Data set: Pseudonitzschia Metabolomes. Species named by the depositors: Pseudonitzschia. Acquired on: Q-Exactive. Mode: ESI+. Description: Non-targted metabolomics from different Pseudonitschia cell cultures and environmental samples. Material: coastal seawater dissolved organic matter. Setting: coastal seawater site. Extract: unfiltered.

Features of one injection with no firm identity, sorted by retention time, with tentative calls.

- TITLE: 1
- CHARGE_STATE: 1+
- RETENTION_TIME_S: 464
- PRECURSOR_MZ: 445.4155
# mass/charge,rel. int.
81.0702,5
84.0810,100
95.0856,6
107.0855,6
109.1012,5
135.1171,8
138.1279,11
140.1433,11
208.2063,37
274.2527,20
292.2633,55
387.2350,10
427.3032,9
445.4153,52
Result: By mass alone: 140.1433 C9H18N+, 138.1279 C9H16N+, 135.1171 C10H15+, 109.1012 C8H13+, 107.0855 C8H11+, 95.0856 C7H11+, 84.0810 C5H10N+. No confident formula. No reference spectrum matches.

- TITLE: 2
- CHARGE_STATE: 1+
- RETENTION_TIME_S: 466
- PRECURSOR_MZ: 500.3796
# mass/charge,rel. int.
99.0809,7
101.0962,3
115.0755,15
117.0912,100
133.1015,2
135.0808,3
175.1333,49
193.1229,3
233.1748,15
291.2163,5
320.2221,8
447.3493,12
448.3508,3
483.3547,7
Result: By mass alone: 117.0912 C6H13O2+, 115.0755 C6H11O2+, 99.0809 C6H11O+. No confident formula. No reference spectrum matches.

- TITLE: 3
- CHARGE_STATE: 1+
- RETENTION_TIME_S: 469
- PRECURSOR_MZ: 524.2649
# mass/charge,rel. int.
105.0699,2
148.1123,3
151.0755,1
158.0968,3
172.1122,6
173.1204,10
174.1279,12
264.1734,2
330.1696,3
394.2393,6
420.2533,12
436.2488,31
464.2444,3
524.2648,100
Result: By mass alone: 174.1279 C12H16N+, 172.1122 C12H14N+, 158.0968 C11H12N+, 148.1123 C10H14N+, 105.0699 C8H9+. No confident formula. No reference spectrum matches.

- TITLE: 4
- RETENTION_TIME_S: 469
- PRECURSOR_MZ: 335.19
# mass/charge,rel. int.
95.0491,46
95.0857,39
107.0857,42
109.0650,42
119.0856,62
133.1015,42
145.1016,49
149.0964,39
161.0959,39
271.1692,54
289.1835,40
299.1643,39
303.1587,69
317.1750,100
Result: By mass alone: 149.0964 C10H13O+, 145.1016 C11H13+, 133.1015 C10H13+, 119.0856 C9H11+, 109.0650 C7H9O+, 107.0857 C8H11+, 95.0857 C7H11+. No confident formula. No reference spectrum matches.

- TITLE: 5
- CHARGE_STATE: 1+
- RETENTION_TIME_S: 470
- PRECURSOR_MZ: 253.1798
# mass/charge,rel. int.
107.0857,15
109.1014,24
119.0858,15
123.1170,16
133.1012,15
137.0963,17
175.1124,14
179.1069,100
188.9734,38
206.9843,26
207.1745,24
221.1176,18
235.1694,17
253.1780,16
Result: By mass alone: 137.0963 C9H13O+, 133.1012 C10H13+, 123.1170 C9H15+, 119.0858 C9H11+, 109.1014 C8H13+, 107.0857 C8H11+. No confident formula. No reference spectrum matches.

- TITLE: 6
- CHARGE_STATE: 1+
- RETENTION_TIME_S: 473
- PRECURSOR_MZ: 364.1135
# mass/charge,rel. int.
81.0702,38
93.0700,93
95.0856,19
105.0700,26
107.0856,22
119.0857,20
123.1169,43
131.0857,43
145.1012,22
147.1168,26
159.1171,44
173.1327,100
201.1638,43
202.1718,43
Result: By mass alone: 159.1171 C12H15+, 147.1168 C11H15+, 145.1012 C11H13+, 131.0857 C10H11+, 123.1169 C9H15+, 119.0857 C9H11+, 107.0856 C8H11+, 105.0700 C8H9+, 95.0856 C7H11+, 93.0700 C7H9+, 81.0702 C6H9+. No confident formula. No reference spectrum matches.

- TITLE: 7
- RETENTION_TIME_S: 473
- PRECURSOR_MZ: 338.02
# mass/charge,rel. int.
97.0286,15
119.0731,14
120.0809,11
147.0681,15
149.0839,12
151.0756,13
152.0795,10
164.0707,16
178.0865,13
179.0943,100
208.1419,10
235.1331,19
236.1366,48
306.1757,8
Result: By mass alone: 120.0809 C8H10N+, 97.0286 C5H5O2+. No confident formula. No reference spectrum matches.

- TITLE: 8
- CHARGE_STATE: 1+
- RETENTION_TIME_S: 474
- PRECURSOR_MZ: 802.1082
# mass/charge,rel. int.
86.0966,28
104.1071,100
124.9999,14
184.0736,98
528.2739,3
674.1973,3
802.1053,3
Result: By mass alone: 104.1071 C5H14NO+, 86.0966 C5H12N+. No confident formula. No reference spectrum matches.
